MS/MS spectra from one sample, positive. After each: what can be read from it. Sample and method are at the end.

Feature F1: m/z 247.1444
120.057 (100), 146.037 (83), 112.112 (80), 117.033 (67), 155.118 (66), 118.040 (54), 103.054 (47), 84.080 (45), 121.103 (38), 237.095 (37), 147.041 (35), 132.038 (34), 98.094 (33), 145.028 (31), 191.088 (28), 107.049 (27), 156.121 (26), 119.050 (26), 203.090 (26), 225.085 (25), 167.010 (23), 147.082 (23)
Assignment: Formula candidates: C14H19N2O2+, score 0.51. Under C14H19N2O2+: assigned ions: 155.118 C8H15N2O+, 145.028 C9H5O2+, 117.033 C8H5O+, 112.112 C7H14N+, 107.049 C7H7O+, 103.054 C8H7+, 84.080 C5H10N+. Eluted at 3.0 min.

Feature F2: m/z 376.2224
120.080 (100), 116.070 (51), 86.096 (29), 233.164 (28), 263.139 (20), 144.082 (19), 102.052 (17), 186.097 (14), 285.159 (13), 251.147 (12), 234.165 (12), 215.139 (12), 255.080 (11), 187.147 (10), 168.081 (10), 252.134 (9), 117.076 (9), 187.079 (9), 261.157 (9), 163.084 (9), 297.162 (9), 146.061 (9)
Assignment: Ion C20H30N3O4+, likely [M+H]+ of C20H29N3O4; structure open. Eluted at 3.1 min.
Candidates for C20H29N3O4 [M+H]+, with the chance of each: Leu-Phe-Pro, CC(C)CC(N)C(=O)NC(Cc1ccccc1)C(=O)N1CCCC1C(=O)O, p=0.34; Ile-Phe-Pro, CCC(C)C(N)C(=O)NC(Cc1ccccc1)C(=O)N1CCCC1C(=O)O, p=0.21; Phe-Leu-Pro, CC(C)CC(NC(=O)C(N)Cc1ccccc1)C(=O)N1CCCC1C(=O)O, p=0.06; Phe-Ile-Pro, CCC(C)C(NC(=O)C(N)Cc1ccccc1)C(=O)N1CCCC1C(=O)O, p=0.05; none of these, p=0.34
Peaks: 285.159 = C17H21N2O2+; 263.139 = C14H19N2O3+; 252.134 = C12H18N3O3+; 233.164 = C14H21N2O+; 215.139 = C10H19N2O3+; 168.081 = C12H10N+; 120.080 = C8H10N+; 116.070 = C5H10NO2+; 86.096 = C5H12N+

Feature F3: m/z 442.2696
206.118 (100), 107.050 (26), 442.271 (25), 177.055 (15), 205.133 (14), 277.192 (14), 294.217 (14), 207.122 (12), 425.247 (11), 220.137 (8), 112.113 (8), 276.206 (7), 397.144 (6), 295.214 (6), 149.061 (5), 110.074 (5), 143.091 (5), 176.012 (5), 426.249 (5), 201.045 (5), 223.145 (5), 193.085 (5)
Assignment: Ion C25H36N3O4+, likely [M+H]+ of C25H35N3O4; structure open. Class: Phenols. Eluted at 3.1 min.
Candidates for C25H35N3O4 [M+H]+, with the chance of each: NCCCCN(CCCNC(=O)CCc1ccc(O)cc1)C(=O)CCc1ccc(O)cc1 (in silico), p=0.11; O=C(CCc1ccc(O)cc1)NCCCCNCCCNC(=O)CCc1ccc(O)cc1 (in silico), p=0.05; none of these, p=0.84
Peaks: 442.271 = precursor; 294.217 = C16H28N3O2+; 277.192 = C16H25N2O2+; 276.206 = C16H26N3O+; 223.145 = C12H19N2O2+; 206.118 = C12H16NO2+; 205.133 = C12H17N2O+; 177.055 = C10H9O3+; 112.113 = C7H14N+; 107.050 = C7H7O+

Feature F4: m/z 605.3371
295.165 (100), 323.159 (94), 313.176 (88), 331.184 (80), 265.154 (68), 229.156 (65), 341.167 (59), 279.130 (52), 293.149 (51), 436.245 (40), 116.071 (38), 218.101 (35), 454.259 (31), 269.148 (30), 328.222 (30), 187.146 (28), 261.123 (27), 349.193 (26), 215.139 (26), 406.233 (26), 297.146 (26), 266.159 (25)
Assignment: Ion C27H49N4O11+, likely [M+H]+ of C27H48N4O11; structure open. Class: Carboxylic acids and derivatives. Eluted at 3.2 min.
Peaks: 436.245 = C24H36O7+•; 341.167 = C11H25N4O8+; 331.184 = C10H27N4O8+; 328.222 = C16H30N3O4+; 323.159 = C16H23N2O5+; 313.176 = C15H25N2O5+; 297.146 = C14H21N2O5+; 295.165 = C15H23N2O4+; 293.149 = C15H21N2O4+; 279.130 = C9H19N4O6+; 265.154 = C14H21N2O3+; 261.123 = C14H17N2O3+; 229.156 = C11H21N2O3+; 215.139 = C10H19N2O3+; 116.071 = C5H10NO2+

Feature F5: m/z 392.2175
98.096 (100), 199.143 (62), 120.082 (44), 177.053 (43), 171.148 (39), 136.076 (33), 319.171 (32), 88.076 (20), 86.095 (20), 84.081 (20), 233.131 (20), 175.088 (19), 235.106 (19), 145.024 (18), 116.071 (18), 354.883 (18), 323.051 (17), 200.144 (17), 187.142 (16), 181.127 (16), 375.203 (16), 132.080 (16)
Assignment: Best ion formula, uncertain: C20H30N3O5+. This scan alone may not settle the call. Eluted at 3.2 min.
Peaks: 233.131 = C18H17+; 199.143 = C10H19N2O2+; 177.053 = C8H7N3O2+•; 171.148 = C9H19N2O+; 145.024 = C4H5N2O4+; 136.076 = C8H10NO+; 132.080 = C9H10N+; 120.082 = C8H10N+; 116.071 = C5H10NO2+; 98.096 = C6H12N+; 88.076 = C4H10NO+; 84.081 = C5H10N+

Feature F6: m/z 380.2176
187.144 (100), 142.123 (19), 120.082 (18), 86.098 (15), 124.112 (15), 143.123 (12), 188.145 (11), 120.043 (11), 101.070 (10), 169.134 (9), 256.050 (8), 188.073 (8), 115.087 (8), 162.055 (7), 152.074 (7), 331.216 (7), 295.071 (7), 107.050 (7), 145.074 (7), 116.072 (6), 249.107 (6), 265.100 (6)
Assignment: Ion C19H30N3O5+, likely [M+H]+ of C19H29N3O5; structure open. Eluted at 3.2 min.
Candidates for C19H29N3O5 [M+H]+, with the chance of each: Thr-Leu-Phe, CC(C)CC(NC(=O)C(N)C(C)O)C(=O)NC(Cc1ccccc1)C(=O)O, p=0.15; Thr-Ile-Phe, CCC(C)C(NC(=O)C(N)C(C)O)C(=O)NC(Cc1ccccc1)C(=O)O, p=0.14; none of these, p=0.71
Peaks: 187.144 = C9H19N2O2+; 169.134 = C9H17N2O+; 162.055 = C9H8NO2+; 142.123 = C8H16NO+; 124.112 = C8H14N+; 120.082 = C8H10N+; 115.087 = C5H11N2O+; 107.050 = C7H7O+; 101.070 = C4H9N2O+

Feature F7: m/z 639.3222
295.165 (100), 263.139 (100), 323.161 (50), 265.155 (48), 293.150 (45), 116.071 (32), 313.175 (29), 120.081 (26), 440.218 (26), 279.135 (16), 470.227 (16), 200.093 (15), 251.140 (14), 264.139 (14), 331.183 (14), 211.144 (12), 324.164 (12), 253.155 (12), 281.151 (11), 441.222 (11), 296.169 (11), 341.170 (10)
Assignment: Best ion formula, uncertain: C30H47N4O11+. Eluted at 3.2 min.
Candidates for C30H46N4O11 [M+H]+, with the chance of each: CC(C)CC(NC(=O)C(NCC(=O)C(O)C(O)C(O)CO)C(C)O)C(=O)NC(Cc1ccccc1)C(=O)N1CCCC1C(=O)O (in silico), p=0.14; none of these, p=0.86
Peaks: 341.170 = C16H25N2O6+; 331.183 = C10H27N4O8+; 323.161 = C16H23N2O5+; 313.175 = C15H25N2O5+; 295.165 = C15H23N2O4+; 293.150 = C15H21N2O4+; 281.151 = C14H21N2O4+; 279.135 = C14H19N2O4+; 265.155 = C14H21N2O3+; 263.139 = C14H19N2O3+; 253.155 = C13H21N2O3+; 251.140 = C13H19N2O3+; 211.144 = C11H19N2O2+; 200.093 = C9H14NO4+; 120.081 = C8H10N+; 116.071 = C5H10NO2+

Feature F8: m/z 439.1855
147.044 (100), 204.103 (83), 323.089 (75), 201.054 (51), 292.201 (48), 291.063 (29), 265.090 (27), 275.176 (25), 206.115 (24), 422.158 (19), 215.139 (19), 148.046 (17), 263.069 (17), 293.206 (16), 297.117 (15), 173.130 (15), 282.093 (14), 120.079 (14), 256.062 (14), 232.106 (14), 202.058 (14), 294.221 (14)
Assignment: Ion C24H27N2O6+, likely [M+H]+ of C24H26N2O6; structure open. This scan alone may not settle the call. Eluted at 3.3 min.
Peaks: 422.158 = C24H24NO6+; 291.063 = C13H11N2O6+; 275.176 = C16H23N2O2+; 263.069 = C17H11O3+; 256.062 = C14H10NO4+; 215.139 = C10H19N2O3+; 204.103 = C12H14NO2+; 201.054 = C12H9O3+; 147.044 = C9H7O2+

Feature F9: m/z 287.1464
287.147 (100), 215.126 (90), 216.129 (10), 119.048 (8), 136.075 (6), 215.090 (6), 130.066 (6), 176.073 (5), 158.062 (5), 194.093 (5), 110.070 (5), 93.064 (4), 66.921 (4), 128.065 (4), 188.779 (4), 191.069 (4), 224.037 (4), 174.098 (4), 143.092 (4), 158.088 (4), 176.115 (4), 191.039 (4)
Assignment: Best ion formula, uncertain: C12H24NaO6+. This scan alone may not settle the call. Eluted at 3.4 min.
Peaks: 287.147 = precursor; 215.126 = C9H20NaO4+; 215.090 = C8H16NaO5+; 119.048 = C8H7O+

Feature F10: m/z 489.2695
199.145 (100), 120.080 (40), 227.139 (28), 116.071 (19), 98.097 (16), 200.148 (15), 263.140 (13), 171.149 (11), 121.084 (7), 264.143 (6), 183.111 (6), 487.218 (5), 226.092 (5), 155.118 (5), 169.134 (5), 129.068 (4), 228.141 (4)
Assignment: Best ion formula, uncertain: C25H37N4O6+. Eluted at 3.4 min.
Peaks: 263.140 = C14H19N2O3+; 227.139 = C11H19N2O3+; 199.145 = C10H19N2O2+; 171.149 = C9H19N2O+; 169.134 = C9H17N2O+; 155.118 = C8H15N2O+; 120.080 = C8H10N+; 116.071 = C5H10NO2+; 98.097 = C6H12N+

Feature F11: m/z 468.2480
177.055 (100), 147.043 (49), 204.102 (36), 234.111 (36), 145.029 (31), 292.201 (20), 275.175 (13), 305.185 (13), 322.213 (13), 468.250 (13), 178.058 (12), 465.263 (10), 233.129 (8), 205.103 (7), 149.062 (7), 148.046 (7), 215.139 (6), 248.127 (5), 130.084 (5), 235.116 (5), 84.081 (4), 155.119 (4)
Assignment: [M+H]+ of C26H33N3O5; a weak lead is COc1cc(C=CC(=O)NCCCCN(CCCN)C(=O)C=Cc2ccc(O)cc2)ccc1O or something close to it. Class: Cinnamic acids and derivatives. Eluted at 3.4 min.
Candidates for C26H33N3O5 [M+H]+, with the chance of each: COc1cc(C=CC(=O)NCCCCN(CCCN)C(=O)C=Cc2ccc(O)cc2)ccc1O, p=0.12; COc1cc(C=CC(=O)NCCCCNCCCNC(=O)C=Cc2ccc(O)cc2)ccc1O, p=0.11; COc1cc(C=CC(=O)N(CCCCN)CCCNC(=O)C=Cc2ccc(O)cc2)ccc1O, p=0.10; COc1cc(C=CC(=O)NCCCNCCCCNC(=O)C=Cc2ccc(O)cc2)ccc1O, p=0.05; none of these, p=0.62
Peaks: 468.250 = precursor; 322.213 = C17H28N3O3+; 305.185 = C17H25N2O3+; 292.201 = C16H26N3O2+; 275.175 = C16H23N2O2+; 248.127 = C14H18NO3+; 234.111 = C13H16NO3+; 233.129 = C13H17N2O2+; 215.139 = C10H19N2O3+; 204.102 = C12H14NO2+; 177.055 = C10H9O3+; 147.043 = C9H7O2+; 145.029 = C9H5O2+; 84.081 = C5H10N+

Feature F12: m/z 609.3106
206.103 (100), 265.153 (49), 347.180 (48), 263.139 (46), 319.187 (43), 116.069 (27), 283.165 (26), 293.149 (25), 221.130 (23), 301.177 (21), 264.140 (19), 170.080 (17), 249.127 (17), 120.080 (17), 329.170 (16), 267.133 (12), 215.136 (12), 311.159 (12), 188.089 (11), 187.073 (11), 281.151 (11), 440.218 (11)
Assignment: Ion C29H45N4O10+, likely [M+H]+ of C29H44N4O10; structure open. Class: Carboxylic acids and derivatives. Eluted at 3.4 min.
Peaks: 329.170 = C15H25N2O6+; 319.187 = C14H27N2O6+; 311.159 = C15H23N2O5+; 301.177 = C14H25N2O5+; 293.149 = C15H21N2O4+; 283.165 = C14H23N2O4+; 281.151 = C14H21N2O4+; 267.133 = C13H19N2O4+; 263.139 = C14H19N2O3+; 249.127 = C18H17O+; 206.103 = C8H16NO5+; 187.073 = C7H11N2O4+; 170.080 = C6H10N4O2+•; 120.080 = C8H10N+

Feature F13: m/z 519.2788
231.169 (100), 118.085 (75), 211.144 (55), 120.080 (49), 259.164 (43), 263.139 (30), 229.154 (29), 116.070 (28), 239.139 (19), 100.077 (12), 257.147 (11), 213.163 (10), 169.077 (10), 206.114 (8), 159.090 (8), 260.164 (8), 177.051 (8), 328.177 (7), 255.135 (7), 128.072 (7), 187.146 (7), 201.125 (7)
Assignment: Ion C26H39N4O7+, likely [M+H]+ of C26H38N4O7; structure open. This scan alone may not settle the call. Eluted at 3.4 min.
Peaks: 328.177 = C16H26NO6+; 263.139 = C14H19N2O3+; 260.164 = C16H22NO2+; 259.164 = C12H23N2O4+; 257.147 = C7H21N4O6+; 255.135 = C12H19N2O4+; 239.139 = C12H19N2O3+; 229.154 = C11H21N2O3+; 213.163 = C16H21+; 211.144 = C11H19N2O2+; 206.114 = C7H16N3O4+; 177.051 = C5H9N2O5+; 169.077 = C11H9N2+; 120.080 = C8H10N+; 118.085 = C5H12NO2+; 116.070 = C5H10NO2+; 100.077 = C5H10NO+

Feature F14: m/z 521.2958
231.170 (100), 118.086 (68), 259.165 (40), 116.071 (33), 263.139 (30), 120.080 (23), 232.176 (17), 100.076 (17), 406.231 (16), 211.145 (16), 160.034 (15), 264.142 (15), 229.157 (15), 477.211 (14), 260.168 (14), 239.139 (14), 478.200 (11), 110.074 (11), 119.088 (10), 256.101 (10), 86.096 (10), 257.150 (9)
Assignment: Best ion formula, uncertain: C26H41N4O7+. Eluted at 3.4 min.
Peaks: 263.139 = C14H19N2O3+; 259.165 = C12H23N2O4+; 257.150 = C12H21N2O4+; 239.139 = C12H19N2O3+; 231.170 = C11H23N2O3+; 211.145 = C11H19N2O2+; 120.080 = C8H10N+; 118.086 = C5H12NO2+; 116.071 = C5H10NO2+; 100.076 = C5H10NO+; 86.096 = C5H12N+

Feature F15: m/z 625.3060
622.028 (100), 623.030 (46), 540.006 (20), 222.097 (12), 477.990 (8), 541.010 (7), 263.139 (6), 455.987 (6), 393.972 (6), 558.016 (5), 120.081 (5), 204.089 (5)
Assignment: Ion C29H45N4O11+, likely [M+H]+ of C29H44N4O11; structure open. Much of the strong signal is not assigned to this ion. Eluted at 3.5 min.

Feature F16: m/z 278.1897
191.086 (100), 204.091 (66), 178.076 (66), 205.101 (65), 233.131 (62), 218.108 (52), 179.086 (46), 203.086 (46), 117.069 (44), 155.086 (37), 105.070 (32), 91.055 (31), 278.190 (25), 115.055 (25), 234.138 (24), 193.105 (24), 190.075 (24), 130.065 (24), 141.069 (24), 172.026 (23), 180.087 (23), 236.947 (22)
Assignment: Ion formula C20H24N+; adduct and structure open. Eluted at 3.5 min.

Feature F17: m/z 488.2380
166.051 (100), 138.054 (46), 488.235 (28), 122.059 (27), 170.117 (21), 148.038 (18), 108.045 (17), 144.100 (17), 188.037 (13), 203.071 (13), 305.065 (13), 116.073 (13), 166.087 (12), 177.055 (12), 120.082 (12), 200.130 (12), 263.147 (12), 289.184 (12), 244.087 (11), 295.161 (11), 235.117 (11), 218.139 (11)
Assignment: Fragments with one fitting formula: 166.087 C9H12NO2+, 120.082 C8H10N+, 108.045 C6H6NO+. Eluted at 3.5 min.

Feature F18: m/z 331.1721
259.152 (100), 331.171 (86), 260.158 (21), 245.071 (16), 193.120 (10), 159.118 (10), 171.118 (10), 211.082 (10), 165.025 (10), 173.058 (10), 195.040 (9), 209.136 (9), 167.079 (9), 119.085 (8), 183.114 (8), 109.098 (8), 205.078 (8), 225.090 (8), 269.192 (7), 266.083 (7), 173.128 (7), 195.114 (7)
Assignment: Fragments with one fitting formula: 159.118 C12H15+, 119.085 C9H11+. Eluted at 3.5 min.

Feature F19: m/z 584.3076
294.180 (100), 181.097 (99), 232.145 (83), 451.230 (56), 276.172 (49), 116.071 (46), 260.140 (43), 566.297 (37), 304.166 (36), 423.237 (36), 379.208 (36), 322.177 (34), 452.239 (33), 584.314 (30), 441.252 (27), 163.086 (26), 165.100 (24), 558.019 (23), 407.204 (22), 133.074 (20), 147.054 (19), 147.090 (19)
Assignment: Best ion formula, uncertain: C30H42N5O7+. Eluted at 3.6 min.
Peaks: 584.314 = precursor; 566.297 = C30H40N5O6+; 452.239 = C22H34N3O7+; 451.230 = C22H33N3O7+•; 407.204 = C20H29N3O6+•; 322.177 = C16H24N3O4+; 304.166 = C16H22N3O3+; 260.140 = C14H18N3O2+; 232.145 = C13H18N3O+; 181.097 = C9H13N2O2+; 163.086 = C9H11N2O+; 147.054 = C6H5N5+•; 116.071 = C5H10NO2+

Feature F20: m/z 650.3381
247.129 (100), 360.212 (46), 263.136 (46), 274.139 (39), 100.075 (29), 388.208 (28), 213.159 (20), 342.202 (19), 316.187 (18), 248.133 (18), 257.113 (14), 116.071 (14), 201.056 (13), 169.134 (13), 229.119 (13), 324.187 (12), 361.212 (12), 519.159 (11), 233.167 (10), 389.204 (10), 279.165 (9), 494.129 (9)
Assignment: Ion C31H48N5O10+, likely [M+H]+ of C31H47N5O10; structure open. Eluted at 3.6 min.
Peaks: 389.204 = C16H29N4O7+; 388.208 = C17H30N3O7+; 361.212 = C20H29N2O4+; 360.212 = C16H30N3O6+; 342.202 = C16H28N3O5+; 324.187 = C11H26N5O6+; 316.187 = C14H26N3O5+; 279.165 = C10H23N4O5+; 274.139 = C11H20N3O5+; 263.136 = C9H19N4O5+; 257.113 = C11H17N2O5+; 247.129 = C10H19N2O5+; 229.119 = C10H17N2O4+; 213.159 = C11H21N2O2+; 169.134 = C9H17N2O+; 116.071 = C5H10NO2+

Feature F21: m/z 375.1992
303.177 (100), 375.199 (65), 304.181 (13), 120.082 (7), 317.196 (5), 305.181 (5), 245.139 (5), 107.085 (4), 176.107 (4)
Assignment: Ion C16H32NaO8+, likely [M+Na]+ of C16H32O8; structure open. Class: Carboxylic acids and derivatives. This scan alone may not settle the call. Eluted at 3.7 min.
Candidates for C16H32O8 [M+Na]+, with the chance of each: CCCOCCOCCOCCOCCOCCOCCC(=O)O, p=0.09; CC(C)OCCOCCOCCOCCOCCOCCC(=O)O, p=0.04; none of these, p=0.87
Peaks: 375.199 = precursor; 317.196 = C16H29O6+; 303.177 = C13H28NaO6+; 245.139 = C12H21O5+; 107.085 = C8H11+

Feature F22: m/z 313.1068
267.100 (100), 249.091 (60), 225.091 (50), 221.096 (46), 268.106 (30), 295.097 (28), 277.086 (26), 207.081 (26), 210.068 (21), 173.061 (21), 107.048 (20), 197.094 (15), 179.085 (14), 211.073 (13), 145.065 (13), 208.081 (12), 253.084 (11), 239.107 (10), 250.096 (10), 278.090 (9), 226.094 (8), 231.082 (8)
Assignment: Ion C18H17O5+, likely [M+H]+ of C18H16O5; structure open. Eluted at 3.7 min.
Peaks: 295.097 = C18H15O4+; 277.086 = C18H13O3+; 267.100 = C17H15O3+; 249.091 = C17H13O2+; 239.107 = C16H15O2+; 231.082 = C17H11O+; 225.091 = C15H13O2+; 221.096 = C16H13O+; 210.068 = C14H10O2+•; 207.081 = C15H11O+; 179.085 = C14H11+; 173.061 = C11H9O2+; 145.065 = C10H9O+

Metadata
Species: Mus musculus
Mass spectrometer: maXis
Method: C18 reverse phase, positive ESI LC-MS/MS
Time: day of treatment: d3
Material: feces
Treatment stage: Treatment
Treatment: GOS in drinking water
Keywords: Metabolomics
Repository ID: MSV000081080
